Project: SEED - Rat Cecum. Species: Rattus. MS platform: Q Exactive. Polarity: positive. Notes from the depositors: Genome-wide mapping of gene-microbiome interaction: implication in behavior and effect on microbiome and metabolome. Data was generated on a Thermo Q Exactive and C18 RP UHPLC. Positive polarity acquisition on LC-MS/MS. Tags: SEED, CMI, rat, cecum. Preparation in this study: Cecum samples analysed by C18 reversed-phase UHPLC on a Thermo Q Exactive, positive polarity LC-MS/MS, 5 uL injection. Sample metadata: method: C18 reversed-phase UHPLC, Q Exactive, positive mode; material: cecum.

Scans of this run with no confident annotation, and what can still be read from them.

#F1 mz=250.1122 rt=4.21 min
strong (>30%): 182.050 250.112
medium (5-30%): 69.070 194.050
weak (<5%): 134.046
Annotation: Tentatively N-(3-methylbut-2-enyl)-2-methylsulfanyl-7H-purin-6-amine, CSc1nc(NCC=C(C)C)c2[nH]cnc2n1 (C11H15N5S, [M+H]+). Confidence 0.62.
Ranked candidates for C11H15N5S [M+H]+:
- N-(3-methylbut-2-enyl)-2-methylsulfanyl-7H-purin-6-amine, CSc1nc(NCC=C(C)C)c2[nH]cnc2n1 (0.62)
- something else (0.38)
Peak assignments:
- 250.112 C11H16N5S+ (precursor)
- 194.050 C7H8N5S+ (C4H8 lost)
- 182.050 C6H8N5S+ (C5H8 lost)
- 134.046 C5H4N5+ (C6H12S lost)
- 69.070 C5H9+ (C6H7N5S lost)

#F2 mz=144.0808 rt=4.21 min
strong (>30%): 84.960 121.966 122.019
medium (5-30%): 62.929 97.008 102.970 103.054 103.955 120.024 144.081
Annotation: Reads as inorganic or metal-containing ion. This scan alone may not settle the call. Confidence 0.78.

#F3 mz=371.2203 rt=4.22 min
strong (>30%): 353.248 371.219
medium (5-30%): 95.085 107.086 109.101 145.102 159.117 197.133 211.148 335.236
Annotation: Fragments with one fitting formula: 159.117 C12H15+, 145.102 C11H13+, 109.101 C8H13+, 107.086 C8H11+, 95.085 C7H11+.

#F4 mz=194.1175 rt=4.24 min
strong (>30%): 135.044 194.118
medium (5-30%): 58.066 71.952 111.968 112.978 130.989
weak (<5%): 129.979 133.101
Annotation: Likely formula C11H16NO2 ([M]+, ion C11H16NO2+). Confidence 0.81.
Ranked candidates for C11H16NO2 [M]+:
- (4-carboxyphenyl)methyl-trimethylazanium, C[N+](C)(C)Cc1ccc(C(=O)O)cc1 (0.48)
- (3-carboxyphenyl)methyl-trimethylazanium, C[N+](C)(C)Cc1cccc(C(=O)O)c1 (0.03)
- something else (0.49)
Peak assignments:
- 194.118 C11H16NO2+ (precursor)
- 135.044 C8H7O2+ (C3H9N lost)
- 58.066 C3H8N+ (C8H8O2 lost)

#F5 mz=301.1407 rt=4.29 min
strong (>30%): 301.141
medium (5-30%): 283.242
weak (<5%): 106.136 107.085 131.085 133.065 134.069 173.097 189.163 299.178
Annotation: Best ion formula, uncertain: C16H22NaO4+. This scan alone may not settle the call.

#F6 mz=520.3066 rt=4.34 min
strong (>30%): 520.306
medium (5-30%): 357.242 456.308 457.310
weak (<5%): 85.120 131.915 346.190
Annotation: Best ion formula, uncertain: C27H47NNaO5S+. Confidence 0.69.
Ranked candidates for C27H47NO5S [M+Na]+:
- CC(CCC(=O)NCCS(C)=O)C1CCC2C3C(O)CC4CC(O)CCC4(C)C3CC(O)C12C (0.14)
- something else (0.86)
Peak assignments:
- 520.306 C27H47NNaO5S+ (precursor)
- 456.308 C26H43NNaO4+ (CH4OS lost)

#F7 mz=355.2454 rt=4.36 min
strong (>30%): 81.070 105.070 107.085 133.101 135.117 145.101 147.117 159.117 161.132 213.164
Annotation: Formula candidates: C18H36NaO5+ 0.11. Fragments with one fitting formula: 161.132 C12H17+, 159.117 C12H15+, 147.117 C11H15+, 145.101 C11H13+, 135.117 C10H15+, 133.101 C10H13+, 107.085 C8H11+, 105.070 C8H9+, 81.070 C6H9+.

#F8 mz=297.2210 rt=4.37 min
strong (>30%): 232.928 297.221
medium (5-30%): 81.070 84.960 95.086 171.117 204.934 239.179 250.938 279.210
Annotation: The ion is C21H29O+. Confidence 0.94.
Ranked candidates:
- 16-Dehydropregnenolone, CC(=O)C1=CCC2C3CC=C4CC(O)CCC4(C)C3CCC12C as [M+H-H2O]+ (0.14)
- CC(=O)C1=CCC2C3=CC=C4CCCCC4(C)C3CCC12C as [M+H]+ (0.10)
- CC(O)C1CCC2C3C(=O)C=C4CC(O)CCC4(C)C3CCC12C as [M+H-2H2O]+ (0.04)
- CC=C1C(=O)CC2C3CC=C4CC(O)CCC4(C)C3CCC12C as [M+H-H2O]+ (0.03)
- something else (0.69)
Peak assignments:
- 297.221 C21H29O+ (precursor)
- 239.179 C18H23+ (C3H6O lost)
- 171.117 C13H15+ (C8H14O lost)
- 95.086 C7H11+
- 81.070 C6H9+

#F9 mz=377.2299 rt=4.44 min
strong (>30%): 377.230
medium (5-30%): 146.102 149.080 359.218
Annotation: Likely formula C20H34O5 ([M+Na]+, ion C20H34NaO5+). This scan alone may not settle the call. Confidence 0.70.
Ranked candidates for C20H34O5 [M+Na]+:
- alprostadil, CCCCCC(O)C=CC1C(O)CC(=O)C1CCCCCCC(=O)O (0.31)
- something else (0.69)
Peak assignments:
- 377.230 C20H34NaO5+ (precursor)
- 359.218 C20H32NaO4+ (H2O lost)
- 149.080 C6H13O4+

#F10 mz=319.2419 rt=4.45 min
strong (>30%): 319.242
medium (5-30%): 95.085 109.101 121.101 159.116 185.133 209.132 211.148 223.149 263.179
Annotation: Best ion formula, uncertain: C24H31+. This scan alone may not settle the call. Confidence 0.69.
Peak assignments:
- 319.242 C24H31+ (precursor)
- 263.179 C20H23+ (C4H8 lost)
- 223.149 C17H19+ (C7H12 lost)
- 211.148 C16H19+ (C8H12 lost)
- 209.132 C16H17+ (C8H14 lost)
- 185.133 C14H17+ (C10H14 lost)
- 159.116 C12H15+ (C12H16 lost)
- 121.101 C9H13+ (C15H18 lost)
- 109.101 C8H13+
- 95.085 C7H11+

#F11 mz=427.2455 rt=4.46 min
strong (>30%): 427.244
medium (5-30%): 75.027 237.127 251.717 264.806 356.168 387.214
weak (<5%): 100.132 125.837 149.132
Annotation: Best ion formula, uncertain: C24H36NaO5+. This scan alone may not settle the call.

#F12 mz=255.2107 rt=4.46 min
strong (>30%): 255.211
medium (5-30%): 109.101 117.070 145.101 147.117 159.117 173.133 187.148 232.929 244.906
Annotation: Best ion formula, uncertain: C19H27+. Confidence 0.86.
Peak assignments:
- 255.211 C19H27+ (precursor)
- 187.148 C14H19+ (C5H8 lost)
- 173.133 C13H17+ (C6H10 lost)
- 159.117 C12H15+ (C7H12 lost)
- 147.117 C11H15+ (C8H12 lost)
- 145.101 C11H13+ (C8H14 lost)
- 117.070 C9H9+ (C10H18 lost)
- 109.101 C8H13+ (C11H14 lost)

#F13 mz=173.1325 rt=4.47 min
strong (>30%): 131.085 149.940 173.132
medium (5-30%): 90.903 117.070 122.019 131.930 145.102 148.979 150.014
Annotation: The ion is C13H17+.

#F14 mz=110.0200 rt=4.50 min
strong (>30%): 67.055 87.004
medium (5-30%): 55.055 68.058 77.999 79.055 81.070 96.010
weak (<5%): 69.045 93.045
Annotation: Probably not a sample metabolite as such: magnesium adduct ion, MgC2H4N3O+. This scan alone may not settle the call. Confidence 0.90.

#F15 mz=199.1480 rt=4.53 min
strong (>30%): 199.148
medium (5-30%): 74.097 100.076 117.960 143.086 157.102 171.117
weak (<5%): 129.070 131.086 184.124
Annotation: The ion is C15H19+. Confidence 1.00.
Peak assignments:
- 199.148 C15H19+ (precursor)
- 184.124 C14H16+•
- 171.117 C13H15+ (C2H4 lost)
- 157.102 C12H13+ (C3H6 lost)
- 143.086 C11H11+ (C4H8 lost)
- 131.086 C10H11+ (C5H8 lost)
- 129.070 C10H9+ (C5H10 lost)

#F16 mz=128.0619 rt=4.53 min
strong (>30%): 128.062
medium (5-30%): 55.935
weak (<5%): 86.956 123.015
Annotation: Reads as inorganic or metal-containing ion. This scan alone may not settle the call. Confidence 0.75.

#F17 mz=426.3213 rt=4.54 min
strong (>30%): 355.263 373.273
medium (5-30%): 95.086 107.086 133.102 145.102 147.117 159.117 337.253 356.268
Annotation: Likely Muricholic acid, CC(CCC(=O)O)C1CCC2C3C(O)C(O)C4CC(O)CCC4(C)C3CCC12C (C24H40O5, [M+NH4]+). Confidence 0.72.
Ranked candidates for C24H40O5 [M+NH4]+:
- Muricholic acid, CC(CCC(=O)O)C1CCC2C3C(O)C(O)C4CC(O)CCC4(C)C3CCC12C (0.72)
- CC(CCC(=O)O)C1CCC2C3C(O)CC4CC(O)CCC4(C)C3C(O)CC12C (0.05)
- something else (0.23)
Peak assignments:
- 373.273 C24H37O3+ (2 H2O + NH3 lost)
- 355.263 C24H35O2+ (H9NO3 lost)
- 337.253 C24H33O+ (H11NO4 lost)
- 159.117 C12H15+
- 147.117 C11H15+
- 145.102 C11H13+
- 133.102 C10H13+
- 107.086 C8H11+
- 95.086 C7H11+

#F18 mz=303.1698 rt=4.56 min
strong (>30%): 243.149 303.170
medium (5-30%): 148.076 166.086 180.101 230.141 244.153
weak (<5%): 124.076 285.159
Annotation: Tentatively CCC1=C(C)C(=O)NC1=Cc1[nH]c(C)c(CCC(=O)O)c1C or a related isomer (C17H22N2O3, [M+H]+). Class: Tetrapyrroles and derivatives. Confidence 0.52.
Ranked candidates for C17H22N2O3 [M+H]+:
- CCC1=C(C)C(=O)NC1=Cc1[nH]c(C)c(CCC(=O)O)c1C (0.29)
- CCC1=C(CC)C(=Cc2[nH]cc(CCC(=O)O)c2C)NC1=O (0.05)
- CCC1=C(C)C(=O)NC1=Cc1cc(C)c(CCCC(=O)O)[nH]1 (0.04)
- something else (0.62)
Peak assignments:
- 303.170 C17H23N2O3+ (precursor)
- 243.149 C15H19N2O+ (C2H4O2 lost)
- 180.101 C10H14NO2+ (C7H9NO lost)
- 166.086 C9H12NO2+ (C8H11NO lost)
- 148.076 C9H10NO+ (C8H13NO2 lost)

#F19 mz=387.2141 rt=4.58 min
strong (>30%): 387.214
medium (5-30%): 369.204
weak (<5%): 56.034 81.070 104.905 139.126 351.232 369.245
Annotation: Likely formula C21H32O5 ([M+Na]+, ion C21H32NaO5+). Confidence 0.76.
Ranked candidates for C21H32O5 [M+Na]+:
- 5beta-dihydrocortisol, CC12CCC(=O)CC1CCC1C2C(O)CC2(C)C1CCC2(O)C(=O)CO (0.15)
- CCOCC(C)(C)C(O)C=CC1C=CC(=O)C1CC=CCCCC(=O)O (0.04)
- something else (0.81)
Peak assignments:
- 387.214 C21H32NaO5+ (precursor)
- 369.204 C21H30NaO4+ (H2O lost)
- 81.070 C6H9+

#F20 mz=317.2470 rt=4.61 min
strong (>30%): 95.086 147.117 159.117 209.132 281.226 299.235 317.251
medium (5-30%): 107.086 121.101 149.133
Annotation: The ion is C21H33O2+. Class: Steroids and steroid derivatives. Confidence 1.00.
Peak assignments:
- 281.226 C21H29+ (2 H2O lost)
- 159.117 C12H15+ (C9H18O2 lost)
- 149.133 C11H17+ (C10H16O2 lost)
- 147.117 C11H15+ (C10H18O2 lost)
- 121.101 C9H13+ (C12H20O2 lost)
- 107.086 C8H11+
- 95.086 C7H11+

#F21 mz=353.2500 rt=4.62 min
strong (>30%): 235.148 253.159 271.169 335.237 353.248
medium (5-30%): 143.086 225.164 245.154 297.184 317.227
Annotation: Best ion formula, uncertain: C24H33O2+. Confidence 0.80.
Peak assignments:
- 353.248 C24H33O2+ (precursor)
- 335.237 C24H31O+ (H2O lost)
- 317.227 C24H29+ (2 H2O lost)
- 297.184 C20H25O2+ (C4H8 lost)
- 271.169 C18H23O2+ (C6H10 lost)
- 253.159 C18H21O+ (C6H12O lost)
- 245.154 C16H21O2+ (C8H12 lost)
- 235.148 C18H19+ (C6H14O2 lost)
- 225.164 C17H21+ (C7H12O2 lost)
- 143.086 C11H11+

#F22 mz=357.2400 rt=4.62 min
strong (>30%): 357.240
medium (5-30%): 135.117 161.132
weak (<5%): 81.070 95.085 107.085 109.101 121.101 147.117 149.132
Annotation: Best ion formula, uncertain: C21H34NaO3+. This scan alone may not settle the call. Confidence 0.69.
Ranked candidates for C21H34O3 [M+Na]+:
- CC(=O)C1CCC2C3CC(O)C4CC(O)CCC4(C)C3CCC12C (0.11)
- 5alpha-pregnan-3alpha,11beta-diol-20-one, CC(=O)C1CCC2C3CCC4CC(O)CCC4(C)C3C(O)CC12C (0.04)
- CC(=O)C1(O)CCC2C3CCC4CC(O)CCC4(C)C3CCC21C (0.03)
- something else (0.82)
Peak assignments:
- 357.240 C21H34NaO3+ (precursor)
- 161.132 C12H17+ (C9H17NaO3 lost)
- 149.132 C11H17+
- 147.117 C11H15+
- 135.117 C10H15+
- 121.101 C9H13+
- 109.101 C8H13+
- 107.085 C8H11+
- 95.085 C7H11+
- 81.070 C6H9+

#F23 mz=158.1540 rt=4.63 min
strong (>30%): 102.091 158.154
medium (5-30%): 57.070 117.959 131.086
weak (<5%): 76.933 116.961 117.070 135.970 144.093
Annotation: Likely formula C9H19NO ([M+H]+, ion C9H20NO+). Confidence 0.89.
Peak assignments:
- 158.154 C9H20NO+ (precursor)
- 102.091 C5H12NO+ (C4H8 lost)
- 57.070 C4H9+ (C5H11NO lost)

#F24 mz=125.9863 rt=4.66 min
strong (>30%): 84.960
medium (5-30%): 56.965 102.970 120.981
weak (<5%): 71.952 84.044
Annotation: Probably not a sample metabolite as such: calcium adduct ion, CaC3H4NO2+. Confidence 0.65.

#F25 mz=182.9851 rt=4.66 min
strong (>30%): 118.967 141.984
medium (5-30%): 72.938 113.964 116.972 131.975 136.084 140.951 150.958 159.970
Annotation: Reads as inorganic or metal-containing ion. Confidence 0.80.

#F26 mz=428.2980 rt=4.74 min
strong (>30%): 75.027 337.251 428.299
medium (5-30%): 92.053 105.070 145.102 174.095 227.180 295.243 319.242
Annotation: Best ion formula, uncertain: C27H42NOS+. Confidence 0.51.
Ranked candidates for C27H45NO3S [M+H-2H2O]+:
- CSCCNC(=O)CCC(C)C1CCC2C3C=CC4CC(O)CCC4(C)C3CC(O)C12C (in silico) (0.19)
- something else (0.81)
Peak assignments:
- 428.299 C27H42NOS+ (precursor)
- 337.251 C24H33O+ (C3H9NS lost)
- 319.242 C24H31+ (C3H11NOS lost)
- 295.243 C22H31+ (C5H11NOS lost)
- 227.180 C17H23+
- 174.095 C8H16NOS+
- 105.070 C8H9+
- 92.053 C3H10NS+
- 75.027 C3H7S+

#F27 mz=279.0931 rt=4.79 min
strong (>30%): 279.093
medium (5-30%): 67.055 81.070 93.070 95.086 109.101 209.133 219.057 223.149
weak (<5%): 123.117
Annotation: The ion is C18H16OP+.

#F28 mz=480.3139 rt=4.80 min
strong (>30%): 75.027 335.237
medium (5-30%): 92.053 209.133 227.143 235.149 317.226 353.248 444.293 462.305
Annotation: Tentatively CSCCNC(=O)CCC(C)C1CCC2C3C(=O)CC4CC(O)CCC4(C)C3CC(O)C12C or a related isomer (C27H45NO4S, [M+H]+). Class: Steroids and steroid derivatives. Confidence 0.53.
Ranked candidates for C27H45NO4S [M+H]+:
- CSCCNC(=O)CCC(C)C1CCC2C3C(=O)CC4CC(O)CCC4(C)C3CC(O)C12C (0.32)
- something else (0.68)
Peak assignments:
- 462.305 C27H44NO3S+ (H2O lost)
- 444.293 C27H42NO2S+ (2 H2O lost)
- 353.248 C24H33O2+ (C3H13NO2S lost)
- 335.237 C24H31O+ (C3H15NO3S lost)
- 317.226 C24H29+ (C3H17NO4S lost)
- 235.149 C18H19+
- 227.143 C16H19O+
- 209.133 C16H17+
- 92.053 C3H10NS+
- 75.027 C3H7S+

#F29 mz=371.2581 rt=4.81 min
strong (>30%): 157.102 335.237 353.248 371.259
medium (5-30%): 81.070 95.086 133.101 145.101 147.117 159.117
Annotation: Likely formula C24H38O5 ([M+H-2H2O]+, ion C24H35O3+). Confidence 0.78.
Ranked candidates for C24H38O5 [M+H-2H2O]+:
- CC(CCC(=O)O)C1CCC2C3C(=CC(O)C12C)C1(C)CCC(O)CC1CC3O (0.12)
- CC(CCC(=O)O)C1CCC2C3C(=O)C(O)C4CC(O)CCC4(C)C3CCC12C (0.10)
- CC(CCC(=O)O)C1CCC2C3C(O)C=C4CC(O)CCC4(C)C3C(O)CC12C (0.03)
- something else (0.75)
Peak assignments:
- 371.259 C24H35O3+ (precursor)
- 353.248 C24H33O2+ (H2O lost)
- 335.237 C24H31O+ (2 H2O lost)
- 159.117 C12H15+
- 157.102 C12H13+
- 147.117 C11H15+
- 145.101 C11H13+
- 133.101 C10H13+
- 95.086 C7H11+
- 81.070 C6H9+

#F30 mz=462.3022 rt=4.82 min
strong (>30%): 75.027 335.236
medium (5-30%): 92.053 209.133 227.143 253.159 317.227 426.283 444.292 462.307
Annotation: Tentatively CSCCNC(=O)CCC(C)C1CCC2C3C(=O)CC4CC(O)CCC4(C)C3CC(O)C12C (C27H45NO4S, [M+H-H2O]+). Confidence 0.58.
Ranked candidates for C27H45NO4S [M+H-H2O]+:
- CSCCNC(=O)CCC(C)C1CCC2C3C(=O)CC4CC(O)CCC4(C)C3CC(O)C12C (0.58)
- something else (0.42)
Peak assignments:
- 462.307 C27H44NO3S+ (precursor)
- 444.292 C27H42NO2S+ (H2O lost)
- 426.283 C27H40NOS+ (2 H2O lost)
- 335.236 C24H31O+ (C3H13NO2S lost)
- 317.227 C24H29+ (C3H15NO3S lost)
- 253.159 C18H21O+
- 227.143 C16H19O+
- 209.133 C16H17+
- 92.053 C3H10NS+
- 75.027 C3H7S+

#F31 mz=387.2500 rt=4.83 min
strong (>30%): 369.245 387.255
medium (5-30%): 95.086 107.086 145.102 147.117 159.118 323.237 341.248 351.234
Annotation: Fragments with one fitting formula: 147.117 C11H15+, 145.102 C11H13+, 107.086 C8H11+, 95.086 C7H11+.

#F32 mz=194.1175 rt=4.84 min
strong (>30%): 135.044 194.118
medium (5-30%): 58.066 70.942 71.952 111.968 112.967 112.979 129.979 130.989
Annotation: Likely formula C11H16NO2 ([M]+, ion C11H16NO2+).

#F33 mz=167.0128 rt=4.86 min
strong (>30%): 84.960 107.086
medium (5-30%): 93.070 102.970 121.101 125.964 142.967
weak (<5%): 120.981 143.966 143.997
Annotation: Reads as inorganic or metal-containing ion. This scan alone may not settle the call. Confidence 0.78.

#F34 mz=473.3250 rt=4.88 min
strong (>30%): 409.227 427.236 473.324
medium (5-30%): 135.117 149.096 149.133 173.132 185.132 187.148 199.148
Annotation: Likely formula C29H44O5 ([M+H]+, ion C29H45O5+). This scan alone may not settle the call. Confidence 0.80.
Peak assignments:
- 473.324 C29H45O5+ (precursor)
- 199.148 C15H19+
- 187.148 C14H19+
- 185.132 C14H17+
- 173.132 C13H17+
- 149.133 C11H17+
- 149.096 C10H13O+
- 135.117 C10H15+
